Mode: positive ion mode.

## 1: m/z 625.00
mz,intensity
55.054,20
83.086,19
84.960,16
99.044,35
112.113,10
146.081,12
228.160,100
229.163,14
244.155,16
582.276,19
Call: Likely inorganic or metal-containing ion. A better scan would help confirm this. Eluted at 2.6 min.

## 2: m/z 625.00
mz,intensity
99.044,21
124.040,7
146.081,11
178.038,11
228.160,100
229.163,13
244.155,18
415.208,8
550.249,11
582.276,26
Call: Likely inorganic or metal-containing ion. A better scan would help confirm this. Eluted at 2.6 min.

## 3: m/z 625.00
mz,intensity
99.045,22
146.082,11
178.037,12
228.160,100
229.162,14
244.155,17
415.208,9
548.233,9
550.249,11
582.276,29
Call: Likely inorganic or metal-containing ion. A better scan would help confirm this. Eluted at 2.6 min.

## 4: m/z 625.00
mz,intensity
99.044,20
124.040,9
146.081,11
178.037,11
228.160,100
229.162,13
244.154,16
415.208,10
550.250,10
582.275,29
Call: Likely inorganic or metal-containing ion. A better scan would help confirm this. Eluted at 2.6 min.

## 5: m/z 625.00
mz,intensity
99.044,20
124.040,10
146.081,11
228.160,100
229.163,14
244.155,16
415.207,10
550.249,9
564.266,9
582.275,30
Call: Likely inorganic or metal-containing ion. A better scan would help confirm this. Eluted at 2.6 min.

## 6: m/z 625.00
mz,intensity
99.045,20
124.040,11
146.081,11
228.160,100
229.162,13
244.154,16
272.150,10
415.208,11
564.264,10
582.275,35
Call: Likely inorganic or metal-containing ion. A better scan would help confirm this. Eluted at 2.6 min.

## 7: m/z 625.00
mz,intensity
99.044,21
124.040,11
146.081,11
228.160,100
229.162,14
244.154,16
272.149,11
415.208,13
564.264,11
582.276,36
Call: Likely inorganic or metal-containing ion. A better scan would help confirm this. Eluted at 2.6 min.

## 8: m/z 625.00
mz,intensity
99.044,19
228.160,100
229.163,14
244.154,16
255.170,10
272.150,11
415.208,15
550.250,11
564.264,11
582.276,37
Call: Likely inorganic or metal-containing ion. A better scan would help confirm this. Eluted at 2.6 min.

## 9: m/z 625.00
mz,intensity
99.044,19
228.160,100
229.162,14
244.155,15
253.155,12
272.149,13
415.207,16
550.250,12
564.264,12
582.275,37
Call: Likely inorganic or metal-containing ion. A better scan would help confirm this. Eluted at 2.6 min.

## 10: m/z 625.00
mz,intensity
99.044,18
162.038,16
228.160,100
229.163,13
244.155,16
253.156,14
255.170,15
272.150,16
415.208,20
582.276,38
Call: Likely inorganic or metal-containing ion. A better scan would help confirm this. Eluted at 2.6 min.

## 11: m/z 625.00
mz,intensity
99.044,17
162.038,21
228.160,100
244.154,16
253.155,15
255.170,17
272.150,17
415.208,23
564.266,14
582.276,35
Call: Likely inorganic or metal-containing ion. A better scan would help confirm this. Eluted at 2.6 min.

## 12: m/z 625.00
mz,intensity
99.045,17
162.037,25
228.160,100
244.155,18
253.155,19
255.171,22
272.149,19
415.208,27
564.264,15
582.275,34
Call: Likely inorganic or metal-containing ion. A better scan would help confirm this. Eluted at 2.6 min.

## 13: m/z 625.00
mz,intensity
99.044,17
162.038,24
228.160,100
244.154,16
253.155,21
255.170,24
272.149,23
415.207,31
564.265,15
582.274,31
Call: Likely inorganic or metal-containing ion. A better scan would help confirm this. Eluted at 2.7 min.

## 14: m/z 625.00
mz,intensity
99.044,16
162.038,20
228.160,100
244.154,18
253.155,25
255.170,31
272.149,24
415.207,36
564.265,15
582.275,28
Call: Likely inorganic or metal-containing ion. A better scan would help confirm this. Eluted at 2.7 min.

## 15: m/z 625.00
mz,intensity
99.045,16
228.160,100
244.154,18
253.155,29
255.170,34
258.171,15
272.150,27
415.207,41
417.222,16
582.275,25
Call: Likely inorganic or metal-containing ion. A better scan would help confirm this. Eluted at 2.7 min.

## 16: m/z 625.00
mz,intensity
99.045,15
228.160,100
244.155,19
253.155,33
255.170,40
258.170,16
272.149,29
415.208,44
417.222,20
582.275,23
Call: Likely inorganic or metal-containing ion. A better scan would help confirm this. Eluted at 2.7 min.

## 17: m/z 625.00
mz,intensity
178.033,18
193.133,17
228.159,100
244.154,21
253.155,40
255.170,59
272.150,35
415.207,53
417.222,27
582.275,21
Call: Likely inorganic or metal-containing ion. A better scan would help confirm this. Eluted at 2.7 min.

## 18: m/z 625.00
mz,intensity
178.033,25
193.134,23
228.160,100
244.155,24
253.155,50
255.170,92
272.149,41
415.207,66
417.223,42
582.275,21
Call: Likely inorganic or metal-containing ion. A better scan would help confirm this. Eluted at 2.7 min.

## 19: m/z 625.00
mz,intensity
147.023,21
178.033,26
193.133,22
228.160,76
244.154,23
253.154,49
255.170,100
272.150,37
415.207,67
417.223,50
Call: Likely inorganic or metal-containing ion. A better scan would help confirm this. Eluted at 2.7 min.

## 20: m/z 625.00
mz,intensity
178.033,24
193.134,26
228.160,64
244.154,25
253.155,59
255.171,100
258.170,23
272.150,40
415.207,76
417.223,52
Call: Likely inorganic or metal-containing ion. A better scan would help confirm this. Eluted at 2.7 min.

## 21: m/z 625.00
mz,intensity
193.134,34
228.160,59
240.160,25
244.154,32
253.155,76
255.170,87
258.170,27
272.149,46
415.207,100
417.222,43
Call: Likely inorganic or metal-containing ion. A better scan would help confirm this. Eluted at 2.7 min.

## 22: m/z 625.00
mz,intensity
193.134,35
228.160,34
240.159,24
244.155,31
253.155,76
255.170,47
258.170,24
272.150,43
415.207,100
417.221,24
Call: Likely inorganic or metal-containing ion. A better scan would help confirm this. Eluted at 2.7 min.

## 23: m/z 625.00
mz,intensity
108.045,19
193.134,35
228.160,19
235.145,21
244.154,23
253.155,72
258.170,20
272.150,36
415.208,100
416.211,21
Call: Likely inorganic or metal-containing ion. A better scan would help confirm this. Eluted at 2.7 min.

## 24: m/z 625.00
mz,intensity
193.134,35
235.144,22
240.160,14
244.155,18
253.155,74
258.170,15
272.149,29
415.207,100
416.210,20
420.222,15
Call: Likely inorganic or metal-containing ion. A better scan would help confirm this. Eluted at 2.7 min.

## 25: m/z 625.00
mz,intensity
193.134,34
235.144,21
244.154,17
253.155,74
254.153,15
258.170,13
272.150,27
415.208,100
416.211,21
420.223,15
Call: Likely inorganic or metal-containing ion. A better scan would help confirm this. Eluted at 2.7 min.

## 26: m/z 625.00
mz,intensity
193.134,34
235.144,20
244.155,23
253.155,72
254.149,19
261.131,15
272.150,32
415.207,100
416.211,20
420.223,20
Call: Likely inorganic or metal-containing ion. A better scan would help confirm this. Eluted at 2.7 min.

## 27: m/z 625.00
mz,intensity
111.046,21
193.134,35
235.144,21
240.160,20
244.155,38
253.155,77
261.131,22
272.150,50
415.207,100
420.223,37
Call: Likely inorganic or metal-containing ion. A better scan would help confirm this. Eluted at 2.7 min.

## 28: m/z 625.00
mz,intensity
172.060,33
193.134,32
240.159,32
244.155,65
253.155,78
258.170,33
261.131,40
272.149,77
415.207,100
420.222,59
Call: Likely inorganic or metal-containing ion. A better scan would help confirm this. Eluted at 2.7 min.

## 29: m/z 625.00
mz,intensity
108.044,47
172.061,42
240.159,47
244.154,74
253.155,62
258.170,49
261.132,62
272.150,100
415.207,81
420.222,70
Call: Likely inorganic or metal-containing ion. A better scan would help confirm this. Eluted at 2.7 min.

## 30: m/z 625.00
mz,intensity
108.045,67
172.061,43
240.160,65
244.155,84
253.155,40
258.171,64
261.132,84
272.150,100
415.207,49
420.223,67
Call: Likely inorganic or metal-containing ion. A better scan would help confirm this. Eluted at 2.7 min.

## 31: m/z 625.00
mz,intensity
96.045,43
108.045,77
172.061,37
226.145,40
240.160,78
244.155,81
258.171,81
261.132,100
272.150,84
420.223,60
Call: Likely inorganic or metal-containing ion. A better scan would help confirm this. Eluted at 2.7 min.

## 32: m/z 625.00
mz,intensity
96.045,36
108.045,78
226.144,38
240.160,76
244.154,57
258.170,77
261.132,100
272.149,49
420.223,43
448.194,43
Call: Likely inorganic or metal-containing ion. A better scan would help confirm this. Eluted at 2.7 min.

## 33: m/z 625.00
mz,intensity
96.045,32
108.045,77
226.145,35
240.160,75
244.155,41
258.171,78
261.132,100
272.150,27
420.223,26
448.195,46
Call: Likely inorganic or metal-containing ion. A better scan would help confirm this. Eluted at 2.7 min.

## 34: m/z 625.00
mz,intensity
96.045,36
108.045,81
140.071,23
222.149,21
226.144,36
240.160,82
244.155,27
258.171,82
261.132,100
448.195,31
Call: Likely inorganic or metal-containing ion. A better scan would help confirm this. Eluted at 2.8 min.

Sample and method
Source given for the study: cover crops
Preparation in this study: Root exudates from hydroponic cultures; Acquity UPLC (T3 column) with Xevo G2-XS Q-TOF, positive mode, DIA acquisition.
Setting: hydroponic
Material: root exudate
Method: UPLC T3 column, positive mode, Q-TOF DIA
Title: CoverCrop RootExudates LCMS/MS DIA
